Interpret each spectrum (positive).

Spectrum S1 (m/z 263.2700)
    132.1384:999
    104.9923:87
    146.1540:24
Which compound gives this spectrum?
Ion formula probably C14H35N2O2+. Estimated probability 0.74. RT 2002 s.
Peaks: 132.1384: C7H18NO+

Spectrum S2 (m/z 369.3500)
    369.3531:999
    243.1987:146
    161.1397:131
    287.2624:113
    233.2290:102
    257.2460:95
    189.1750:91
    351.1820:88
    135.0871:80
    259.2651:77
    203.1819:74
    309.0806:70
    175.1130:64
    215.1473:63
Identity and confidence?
Ion formula probably C27H45+. This scan alone may not settle the call. RT 1855 s.

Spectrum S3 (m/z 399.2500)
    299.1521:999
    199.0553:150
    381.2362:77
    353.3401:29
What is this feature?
The ion is C18H40O7P+. This scan alone may not settle the call. Much of the strong signal is not assigned to this ion. RT 1902 s.

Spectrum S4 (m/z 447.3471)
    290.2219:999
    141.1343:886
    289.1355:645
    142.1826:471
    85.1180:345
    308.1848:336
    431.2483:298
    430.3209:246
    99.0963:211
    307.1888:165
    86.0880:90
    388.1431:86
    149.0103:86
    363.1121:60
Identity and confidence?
Ion formula probably C28H47O4+. This scan alone may not settle the call. Much of the strong signal is not assigned to this ion. RT 2018 s.

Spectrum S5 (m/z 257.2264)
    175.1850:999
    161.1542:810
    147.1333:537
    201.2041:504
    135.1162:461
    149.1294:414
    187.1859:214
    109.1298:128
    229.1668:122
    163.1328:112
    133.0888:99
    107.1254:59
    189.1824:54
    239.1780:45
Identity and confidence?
The ion is C19H29+. This scan alone may not settle the call. Much of the strong signal is not assigned to this ion. RT 1762 s.

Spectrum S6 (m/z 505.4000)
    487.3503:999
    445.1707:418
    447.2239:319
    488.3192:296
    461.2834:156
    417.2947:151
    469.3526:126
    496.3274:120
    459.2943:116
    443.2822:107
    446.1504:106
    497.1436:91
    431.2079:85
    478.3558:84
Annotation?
Ion formula probably C30H53N2O4+. This scan alone may not settle the call. RT 2027 s.

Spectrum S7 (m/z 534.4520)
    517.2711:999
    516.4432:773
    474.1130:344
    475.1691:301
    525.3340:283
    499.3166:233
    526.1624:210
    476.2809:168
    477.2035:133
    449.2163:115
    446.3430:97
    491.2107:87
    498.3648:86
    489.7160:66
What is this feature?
Ion formula probably C33H60NO4+. RT 2013 s.

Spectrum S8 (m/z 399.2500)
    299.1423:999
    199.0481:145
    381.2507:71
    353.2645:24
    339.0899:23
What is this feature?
The ion is C18H40O7P+. This scan alone may not settle the call. Much of the strong signal is not assigned to this ion. RT 1851 s.

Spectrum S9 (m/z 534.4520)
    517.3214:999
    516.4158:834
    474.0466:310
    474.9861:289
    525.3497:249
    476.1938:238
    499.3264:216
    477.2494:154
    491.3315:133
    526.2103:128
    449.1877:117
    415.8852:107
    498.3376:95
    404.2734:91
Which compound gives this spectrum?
Ion formula probably C33H60NO4+. RT 1905 s.

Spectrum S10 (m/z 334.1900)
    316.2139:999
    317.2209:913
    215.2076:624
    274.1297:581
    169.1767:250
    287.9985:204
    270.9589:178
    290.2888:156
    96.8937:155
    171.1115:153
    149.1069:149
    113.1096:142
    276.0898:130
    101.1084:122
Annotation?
By mass alone: 149.1069 C9H13N2+. RT 1965 s.

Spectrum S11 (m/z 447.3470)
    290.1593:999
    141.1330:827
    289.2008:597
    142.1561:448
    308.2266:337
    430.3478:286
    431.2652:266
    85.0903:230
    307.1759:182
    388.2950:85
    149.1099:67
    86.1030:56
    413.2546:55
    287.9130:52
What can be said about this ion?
Ion formula probably C28H47O4+. This scan alone may not settle the call. Much of the strong signal is not assigned to this ion. RT 1838 s.

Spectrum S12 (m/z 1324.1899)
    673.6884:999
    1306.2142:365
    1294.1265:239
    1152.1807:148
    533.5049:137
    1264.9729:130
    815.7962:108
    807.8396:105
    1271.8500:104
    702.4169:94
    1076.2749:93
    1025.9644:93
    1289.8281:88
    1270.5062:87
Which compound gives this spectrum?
Ion formula probably C90H156NaO4+. This ion alone may not settle the call. RT 1762 s.

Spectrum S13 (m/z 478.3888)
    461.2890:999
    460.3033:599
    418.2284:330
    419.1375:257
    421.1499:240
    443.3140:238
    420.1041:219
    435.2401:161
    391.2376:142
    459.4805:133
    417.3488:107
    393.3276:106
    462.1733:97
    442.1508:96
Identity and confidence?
Ion formula probably C29H52NO4+. This scan alone may not settle the call. RT 1982 s.

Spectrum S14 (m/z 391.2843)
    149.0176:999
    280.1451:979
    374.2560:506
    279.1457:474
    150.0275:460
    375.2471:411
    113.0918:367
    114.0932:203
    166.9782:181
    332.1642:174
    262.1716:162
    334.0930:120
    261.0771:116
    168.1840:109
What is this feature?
Ion formula probably C24H39O4+. This scan alone may not settle the call. Much of the strong signal is not assigned to this ion. RT 1884 s.

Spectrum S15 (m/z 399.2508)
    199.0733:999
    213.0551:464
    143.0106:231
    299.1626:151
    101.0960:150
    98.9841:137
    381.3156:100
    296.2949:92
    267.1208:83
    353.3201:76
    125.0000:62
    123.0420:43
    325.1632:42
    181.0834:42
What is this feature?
[M+H]+ of C18H39O7P; probably Tri(butoxyethyl)phosphate, CCCCOCCOP(=O)(OCCOCCCC)OCCOCCCC or a near isomer. Likely class: Organic phosphoric acids and derivatives. Estimated probability 0.87. RT 1946 s.
Peaks: 299.1626: C12H28O6P+ | 199.0733: C6H16O5P+ | 143.0106: C2H8O5P+ | 125.0000: C2H6O4P+ | 101.0960: C6H13O+ | 98.9841: H4O4P+
Ranked candidates for C18H39O7P [M+H]+: Tri(butoxyethyl)phosphate, CCCCOCCOP(=O)(OCCOCCCC)OCCOCCCC, p=0.41 | other, p=0.59

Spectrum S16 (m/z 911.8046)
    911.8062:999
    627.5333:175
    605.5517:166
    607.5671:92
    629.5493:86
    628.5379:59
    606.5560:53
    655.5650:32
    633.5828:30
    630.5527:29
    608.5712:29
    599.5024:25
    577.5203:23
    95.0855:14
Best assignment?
Likely formula C57H108O6 ([M+Na]+, ion C57H108NaO6+). Likely class: Glycerolipids. Estimated probability 0.87. RT 1769 s.
Peaks: 911.8062: C57H108NaO6+ precursor | 655.5650: C41H76NaO4+ | 627.5333: C39H72NaO4+ | 607.5671: C39H75O4+ | 605.5517: C39H73O4+ | 599.5024: C37H68NaO4+ | 577.5203: C37H69O4+ | 95.0855: C7H11+

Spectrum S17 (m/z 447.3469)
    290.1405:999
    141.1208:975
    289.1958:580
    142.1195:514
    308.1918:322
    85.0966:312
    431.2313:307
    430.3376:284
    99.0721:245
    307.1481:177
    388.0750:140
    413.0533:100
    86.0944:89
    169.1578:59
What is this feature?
Ion formula probably C28H47O4+. Much of the strong signal is not assigned to this ion. RT 1938 s.

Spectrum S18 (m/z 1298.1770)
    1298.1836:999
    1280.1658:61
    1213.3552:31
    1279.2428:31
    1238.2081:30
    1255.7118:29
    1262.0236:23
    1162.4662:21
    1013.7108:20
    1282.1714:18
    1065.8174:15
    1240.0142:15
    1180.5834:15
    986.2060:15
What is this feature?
Ion formula probably C90H153O4+. This ion alone may not settle the call. RT 1769 s.

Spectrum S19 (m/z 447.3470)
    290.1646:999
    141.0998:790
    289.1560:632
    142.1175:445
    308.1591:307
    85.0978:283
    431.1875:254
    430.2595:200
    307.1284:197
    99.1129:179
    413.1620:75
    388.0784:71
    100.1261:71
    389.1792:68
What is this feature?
Ion formula probably C28H47O4+. Much of the strong signal is not assigned to this ion. RT 1960 s.

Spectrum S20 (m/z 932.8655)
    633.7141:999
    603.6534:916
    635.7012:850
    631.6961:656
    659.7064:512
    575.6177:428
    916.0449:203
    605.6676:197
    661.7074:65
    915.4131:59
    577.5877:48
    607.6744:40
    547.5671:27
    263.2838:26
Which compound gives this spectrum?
Ion formula probably C59H114NO6+. RT 1774 s.

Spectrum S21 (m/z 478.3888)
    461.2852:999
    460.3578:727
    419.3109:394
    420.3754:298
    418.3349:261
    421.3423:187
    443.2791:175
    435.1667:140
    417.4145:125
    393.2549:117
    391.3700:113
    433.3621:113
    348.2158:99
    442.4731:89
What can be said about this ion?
Ion formula probably C29H52NO4+. This scan alone may not settle the call. RT 1893 s.

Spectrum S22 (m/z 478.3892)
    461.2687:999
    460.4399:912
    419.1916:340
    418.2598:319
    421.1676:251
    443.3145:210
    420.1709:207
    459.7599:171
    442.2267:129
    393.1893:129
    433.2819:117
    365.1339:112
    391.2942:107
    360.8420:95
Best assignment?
Ion formula probably C29H52NO4+. RT 1842 s.

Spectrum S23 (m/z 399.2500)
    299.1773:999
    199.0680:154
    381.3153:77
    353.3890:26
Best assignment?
[M+H]+ of C18H39O7P, probably Tri(butoxyethyl)phosphate, CCCCOCCOP(=O)(OCCOCCCC)OCCOCCCC. Likely class: Organic phosphoric acids and derivatives. This scan alone may not settle the call. Estimated probability 0.76. RT 1791 s.
Peaks: 299.1773: C16H28O3P+
Ranked candidates for C18H39O7P [M+H]+: Tri(butoxyethyl)phosphate, CCCCOCCOP(=O)(OCCOCCCC)OCCOCCCC, p=0.76 | other, p=0.24

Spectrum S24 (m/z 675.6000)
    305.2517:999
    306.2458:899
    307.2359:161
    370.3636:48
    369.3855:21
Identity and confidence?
Ion formula probably C45H78NaO2+. The selected precursor is its M+2 isotope peak. RT 1767 s.

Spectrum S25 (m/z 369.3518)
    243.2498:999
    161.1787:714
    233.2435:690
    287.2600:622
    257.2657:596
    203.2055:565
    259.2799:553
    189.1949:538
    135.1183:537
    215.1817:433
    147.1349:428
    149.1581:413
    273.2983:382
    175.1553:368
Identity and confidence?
The ion is C27H45+. This scan alone may not settle the call. Much of the strong signal is not assigned to this ion. RT 1824 s.

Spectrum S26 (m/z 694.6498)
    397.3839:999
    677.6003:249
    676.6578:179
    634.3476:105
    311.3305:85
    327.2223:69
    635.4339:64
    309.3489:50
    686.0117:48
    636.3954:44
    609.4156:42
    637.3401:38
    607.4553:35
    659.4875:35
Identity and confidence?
Tentatively SE 29:1/18:2, CCCCCC=CCC=CCCCCCCCC(=O)OC1CCC2(C)C(=CCC3C2CCC2(C)C(C(C)CCC(CC)C(C)C)CCC32)C1 or a related isomer (C47H80O2, [M+NH4]+). Likely class: Steroids and steroid derivatives. Estimated probability 0.66. RT 1748 s.
Peaks: 397.3839: C29H49+ | 311.3305: C21H43O+
Ranked candidates for C47H80O2 [M+NH4]+: SE 29:1/18:2, CCCCCC=CCC=CCCCCCCCC(=O)OC1CCC2(C)C(=CCC3C2CCC2(C)C(C(C)CCC(CC)C(C)C)CCC32)C1, p=0.07 | CCC=CCC=CCC=CCCCCCCCC(=O)OC1CCC2(C)C(CCC3C2CCC2(C)C(C(C)CCC(CC)C(C)C)CCC32)C1, p=0.06 | CCCCCCCCCC=CCCCCCCCC(=O)OC1CCC2(C)C(=CCC3C2CCC2(C)C(C(C)C=CC(C)C(C)C)CCC32)C1, p=0.04 | other, p=0.83

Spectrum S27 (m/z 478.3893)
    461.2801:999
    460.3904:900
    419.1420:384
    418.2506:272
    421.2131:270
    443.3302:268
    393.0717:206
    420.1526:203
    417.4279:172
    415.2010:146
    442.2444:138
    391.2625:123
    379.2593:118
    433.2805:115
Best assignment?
Ion formula probably C29H52NO4+. RT 1795 s.

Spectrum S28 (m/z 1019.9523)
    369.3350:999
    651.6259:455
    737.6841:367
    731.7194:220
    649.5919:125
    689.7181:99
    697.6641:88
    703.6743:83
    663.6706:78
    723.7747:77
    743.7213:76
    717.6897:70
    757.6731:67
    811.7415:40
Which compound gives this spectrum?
Ion formula probably C72H123O2+. This scan alone may not settle the call. Much of the strong signal is not assigned to this ion. RT 1760 s.

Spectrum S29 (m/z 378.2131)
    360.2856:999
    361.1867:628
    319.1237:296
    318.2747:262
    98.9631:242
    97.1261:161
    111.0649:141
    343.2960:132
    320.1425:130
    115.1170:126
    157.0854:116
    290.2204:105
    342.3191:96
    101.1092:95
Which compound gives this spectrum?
Mass differences fit NH3 to 361.1867. RT 1990 s.

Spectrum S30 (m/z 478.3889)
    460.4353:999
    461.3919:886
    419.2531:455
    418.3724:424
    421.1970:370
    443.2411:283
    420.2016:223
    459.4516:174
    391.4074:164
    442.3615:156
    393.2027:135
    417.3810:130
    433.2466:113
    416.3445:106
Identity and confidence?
Ion formula probably C29H52NO4+. This scan alone may not settle the call. RT 1925 s.

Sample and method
Source: Homo sapiens
Acquired on: LTQ Velos ETD
Preparation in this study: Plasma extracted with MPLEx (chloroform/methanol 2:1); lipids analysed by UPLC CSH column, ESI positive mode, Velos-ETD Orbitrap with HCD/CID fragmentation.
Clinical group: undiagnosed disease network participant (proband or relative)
Method: LC-MS/MS lipidomics, positive mode
Material: blood plasma
Study: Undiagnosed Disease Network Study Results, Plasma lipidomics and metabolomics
